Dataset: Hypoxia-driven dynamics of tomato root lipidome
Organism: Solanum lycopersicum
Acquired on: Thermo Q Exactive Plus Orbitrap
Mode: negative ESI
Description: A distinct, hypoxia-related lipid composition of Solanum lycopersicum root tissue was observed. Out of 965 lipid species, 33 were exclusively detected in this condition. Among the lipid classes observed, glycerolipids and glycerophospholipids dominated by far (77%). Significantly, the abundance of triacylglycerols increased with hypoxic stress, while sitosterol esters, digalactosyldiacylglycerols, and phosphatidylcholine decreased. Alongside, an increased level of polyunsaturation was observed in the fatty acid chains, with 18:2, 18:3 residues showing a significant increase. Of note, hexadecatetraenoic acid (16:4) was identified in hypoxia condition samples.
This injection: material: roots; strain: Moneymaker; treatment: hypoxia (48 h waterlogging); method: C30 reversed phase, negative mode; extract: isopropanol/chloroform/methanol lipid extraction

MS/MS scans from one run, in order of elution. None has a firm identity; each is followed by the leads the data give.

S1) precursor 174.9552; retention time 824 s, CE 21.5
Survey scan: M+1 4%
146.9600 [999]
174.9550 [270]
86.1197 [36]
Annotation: Reads as inorganic or metal-containing ion. A better scan would help confirm this.

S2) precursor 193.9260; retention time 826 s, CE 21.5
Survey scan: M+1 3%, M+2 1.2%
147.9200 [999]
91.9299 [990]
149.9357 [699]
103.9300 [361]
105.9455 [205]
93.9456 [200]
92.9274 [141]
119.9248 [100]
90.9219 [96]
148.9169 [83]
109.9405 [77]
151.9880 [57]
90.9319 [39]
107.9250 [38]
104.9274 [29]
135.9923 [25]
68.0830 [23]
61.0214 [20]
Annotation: Reads as inorganic or metal-containing ion.

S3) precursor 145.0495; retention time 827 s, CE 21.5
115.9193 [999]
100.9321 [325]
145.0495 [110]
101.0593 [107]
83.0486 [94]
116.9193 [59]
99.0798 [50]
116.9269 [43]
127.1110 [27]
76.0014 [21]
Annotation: Reads as inorganic or metal-containing ion. The spectrum may be mixed.

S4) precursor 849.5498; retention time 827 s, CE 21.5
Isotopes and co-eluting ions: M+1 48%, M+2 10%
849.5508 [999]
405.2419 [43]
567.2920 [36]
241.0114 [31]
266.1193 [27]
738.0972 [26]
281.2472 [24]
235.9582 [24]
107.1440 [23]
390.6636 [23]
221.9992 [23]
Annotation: Likely the lipid PI 35:1 (C44H83O13P, [M-H]-).

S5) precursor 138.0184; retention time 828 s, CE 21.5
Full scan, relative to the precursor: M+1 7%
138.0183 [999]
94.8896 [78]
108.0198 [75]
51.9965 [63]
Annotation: Reads as inorganic or metal-containing ion. A better scan would help confirm this.

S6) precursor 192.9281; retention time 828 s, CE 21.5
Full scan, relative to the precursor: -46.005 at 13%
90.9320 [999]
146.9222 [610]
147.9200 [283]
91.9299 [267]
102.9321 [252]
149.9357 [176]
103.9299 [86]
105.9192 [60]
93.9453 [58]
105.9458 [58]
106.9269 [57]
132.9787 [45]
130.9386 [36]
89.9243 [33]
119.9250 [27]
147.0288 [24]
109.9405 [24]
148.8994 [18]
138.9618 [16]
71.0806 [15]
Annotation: Reads as inorganic or metal-containing ion.

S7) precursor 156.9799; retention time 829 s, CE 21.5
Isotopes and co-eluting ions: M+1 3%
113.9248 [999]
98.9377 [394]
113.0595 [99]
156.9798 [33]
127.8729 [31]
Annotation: Reads as inorganic or metal-containing ion.

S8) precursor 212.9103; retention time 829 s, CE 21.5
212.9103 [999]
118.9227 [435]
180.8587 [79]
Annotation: Reads as inorganic or metal-containing ion.

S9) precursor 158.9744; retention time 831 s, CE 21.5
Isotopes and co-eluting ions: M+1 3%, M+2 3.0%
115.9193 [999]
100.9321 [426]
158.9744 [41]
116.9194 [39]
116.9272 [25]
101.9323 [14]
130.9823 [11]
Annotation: Reads as inorganic or metal-containing ion.

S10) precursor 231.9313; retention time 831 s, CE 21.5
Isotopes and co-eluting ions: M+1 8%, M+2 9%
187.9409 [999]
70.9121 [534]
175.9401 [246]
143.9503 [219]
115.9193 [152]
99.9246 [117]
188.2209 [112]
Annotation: Reads as inorganic or metal-containing ion.

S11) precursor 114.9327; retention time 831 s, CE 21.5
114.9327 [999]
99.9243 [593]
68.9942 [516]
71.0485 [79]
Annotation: Reads as inorganic or metal-containing ion. A better scan would help confirm this. The spectrum may be mixed.

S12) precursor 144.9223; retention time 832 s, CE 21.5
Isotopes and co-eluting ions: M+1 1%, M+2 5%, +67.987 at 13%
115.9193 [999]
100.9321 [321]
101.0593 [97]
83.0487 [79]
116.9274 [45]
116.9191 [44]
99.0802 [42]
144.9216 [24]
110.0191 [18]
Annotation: Reads as inorganic or metal-containing ion.

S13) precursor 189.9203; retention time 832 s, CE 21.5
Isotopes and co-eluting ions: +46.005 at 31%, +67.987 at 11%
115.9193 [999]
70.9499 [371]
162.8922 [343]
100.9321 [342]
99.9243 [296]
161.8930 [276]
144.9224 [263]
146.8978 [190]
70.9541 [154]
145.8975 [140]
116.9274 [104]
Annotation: Reads as inorganic or metal-containing ion.

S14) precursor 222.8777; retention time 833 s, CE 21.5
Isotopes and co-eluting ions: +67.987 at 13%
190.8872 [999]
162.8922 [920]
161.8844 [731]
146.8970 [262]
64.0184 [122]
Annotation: Reads as inorganic or metal-containing ion.

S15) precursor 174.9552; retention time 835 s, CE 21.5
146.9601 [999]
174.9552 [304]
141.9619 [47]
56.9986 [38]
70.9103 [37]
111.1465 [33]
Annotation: Reads as inorganic or metal-containing ion.
